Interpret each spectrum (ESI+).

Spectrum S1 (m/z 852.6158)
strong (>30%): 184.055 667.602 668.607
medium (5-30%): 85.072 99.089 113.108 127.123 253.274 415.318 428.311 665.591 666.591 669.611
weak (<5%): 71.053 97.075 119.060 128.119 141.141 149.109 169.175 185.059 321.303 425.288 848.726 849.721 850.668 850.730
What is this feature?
Tentative composition C48H87NO9P+. It comes off at 518 s.

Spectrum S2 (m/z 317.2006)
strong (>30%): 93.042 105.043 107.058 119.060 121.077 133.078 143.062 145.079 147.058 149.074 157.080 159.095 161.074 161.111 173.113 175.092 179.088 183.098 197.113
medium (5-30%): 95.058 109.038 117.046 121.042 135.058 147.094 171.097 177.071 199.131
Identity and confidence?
Small ions: 119.060 C7H7N2+. No formula scored well. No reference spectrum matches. It comes off at 518 s.

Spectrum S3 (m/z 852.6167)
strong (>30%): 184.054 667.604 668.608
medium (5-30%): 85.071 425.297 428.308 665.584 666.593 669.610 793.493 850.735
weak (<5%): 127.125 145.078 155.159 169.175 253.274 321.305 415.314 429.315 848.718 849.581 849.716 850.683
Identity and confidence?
Tentative composition C48H87NO9P+. It comes off at 519 s.
Peaks:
  666.593 C41H81NO3P+ (C7H6O6 lost)
  667.604 C45H79O3+ (C3H8NO6P lost)

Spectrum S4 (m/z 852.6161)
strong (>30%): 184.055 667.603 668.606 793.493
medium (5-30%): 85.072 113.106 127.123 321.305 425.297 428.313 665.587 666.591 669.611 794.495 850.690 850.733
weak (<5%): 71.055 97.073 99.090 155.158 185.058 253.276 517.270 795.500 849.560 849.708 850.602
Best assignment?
Tentative composition C48H87NO9P+. It comes off at 521 s.

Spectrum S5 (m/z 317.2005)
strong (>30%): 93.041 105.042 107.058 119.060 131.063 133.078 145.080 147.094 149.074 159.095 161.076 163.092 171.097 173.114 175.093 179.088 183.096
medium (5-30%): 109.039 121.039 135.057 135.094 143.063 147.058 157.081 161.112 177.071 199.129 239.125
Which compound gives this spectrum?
Small ions: 119.060 C7H7N2+. No formula scored well. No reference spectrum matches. It comes off at 523 s.

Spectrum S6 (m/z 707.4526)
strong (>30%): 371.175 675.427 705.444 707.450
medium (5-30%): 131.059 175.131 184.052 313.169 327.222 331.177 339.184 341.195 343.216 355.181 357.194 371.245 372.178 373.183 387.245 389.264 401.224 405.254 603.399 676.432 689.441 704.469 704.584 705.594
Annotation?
Tentative composition C41H64NaO8+. A better scan would help confirm this. It comes off at 524 s.

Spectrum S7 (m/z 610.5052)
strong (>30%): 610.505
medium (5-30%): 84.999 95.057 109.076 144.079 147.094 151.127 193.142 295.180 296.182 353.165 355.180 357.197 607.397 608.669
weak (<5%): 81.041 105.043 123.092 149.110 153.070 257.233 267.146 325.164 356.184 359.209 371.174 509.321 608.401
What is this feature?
Small ions: 123.092 C7H11N2+, 109.076 C6H9N2+. No formula scored well. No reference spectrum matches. It comes off at 534 s.

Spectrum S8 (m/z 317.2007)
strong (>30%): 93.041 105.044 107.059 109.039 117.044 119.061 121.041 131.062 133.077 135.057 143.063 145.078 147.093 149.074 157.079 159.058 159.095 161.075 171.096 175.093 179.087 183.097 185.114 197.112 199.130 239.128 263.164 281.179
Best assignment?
Mass differences fit 2 H2O to 281.179. Small ions: 119.061 C7H7N2+. No formula scored well. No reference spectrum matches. It comes off at 536 s.

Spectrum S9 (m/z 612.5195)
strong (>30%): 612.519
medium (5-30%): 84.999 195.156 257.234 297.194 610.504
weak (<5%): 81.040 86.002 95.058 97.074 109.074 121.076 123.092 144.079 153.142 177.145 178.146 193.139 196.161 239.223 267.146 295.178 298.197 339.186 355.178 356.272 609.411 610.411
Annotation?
Small ions: 123.092 C7H11N2+. No formula scored well. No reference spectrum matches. It comes off at 541 s.

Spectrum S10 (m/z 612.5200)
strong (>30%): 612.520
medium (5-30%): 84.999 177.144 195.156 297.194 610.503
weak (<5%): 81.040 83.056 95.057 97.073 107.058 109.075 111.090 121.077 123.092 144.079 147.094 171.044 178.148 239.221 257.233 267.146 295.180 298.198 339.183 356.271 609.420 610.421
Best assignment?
Small ions: 123.092 C7H11N2+. No formula scored well. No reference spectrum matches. It comes off at 543 s.

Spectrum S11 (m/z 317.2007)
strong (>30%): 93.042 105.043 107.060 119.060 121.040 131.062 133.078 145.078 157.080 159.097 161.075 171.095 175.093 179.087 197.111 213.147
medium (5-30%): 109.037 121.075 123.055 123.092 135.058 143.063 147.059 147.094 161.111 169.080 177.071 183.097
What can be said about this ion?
Small ions: 123.092 C7H11N2+, 119.060 C7H7N2+. No formula scored well. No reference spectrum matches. It comes off at 547 s.

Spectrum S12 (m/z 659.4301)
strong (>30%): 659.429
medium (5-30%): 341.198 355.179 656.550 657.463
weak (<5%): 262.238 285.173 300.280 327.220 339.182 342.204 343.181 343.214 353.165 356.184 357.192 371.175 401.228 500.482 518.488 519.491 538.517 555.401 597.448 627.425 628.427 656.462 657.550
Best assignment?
No formula scored well. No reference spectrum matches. It comes off at 549 s.

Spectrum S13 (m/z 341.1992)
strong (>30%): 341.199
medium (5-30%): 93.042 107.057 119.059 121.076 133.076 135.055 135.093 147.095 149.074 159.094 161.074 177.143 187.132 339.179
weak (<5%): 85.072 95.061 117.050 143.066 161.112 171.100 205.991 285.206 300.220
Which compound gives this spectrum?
Small ions: 95.061 C5H7N2+. No formula scored well. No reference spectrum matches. It comes off at 551 s.

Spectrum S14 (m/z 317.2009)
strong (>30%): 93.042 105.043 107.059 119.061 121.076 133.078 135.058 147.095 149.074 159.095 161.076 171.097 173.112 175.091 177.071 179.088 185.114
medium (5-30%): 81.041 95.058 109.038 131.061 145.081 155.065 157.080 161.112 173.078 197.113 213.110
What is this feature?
No formula scored well. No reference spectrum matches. It comes off at 551 s.

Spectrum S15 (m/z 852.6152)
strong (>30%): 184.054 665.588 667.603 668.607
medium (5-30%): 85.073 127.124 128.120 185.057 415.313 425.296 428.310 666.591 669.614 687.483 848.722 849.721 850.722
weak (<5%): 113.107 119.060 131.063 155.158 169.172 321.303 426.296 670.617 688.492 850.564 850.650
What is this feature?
Tentative composition C48H87NO9P+. It comes off at 552 s.

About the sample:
Source: Sarcophyton glaucum
MS platform: maXis
Preparation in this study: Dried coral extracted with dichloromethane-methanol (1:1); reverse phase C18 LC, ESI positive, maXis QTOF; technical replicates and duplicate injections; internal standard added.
Sample metadata: material: soft coral crude extract; extract: dichloromethane-methanol (1:1); latitude and longitude as deposited: 7.21 N, 134.38 E; method: C18 reverse phase, ESI positive, maXis; setting: Neco Channel; strain: S. glaucum clade D
Data set: Sarcophyton coral samples from Palau
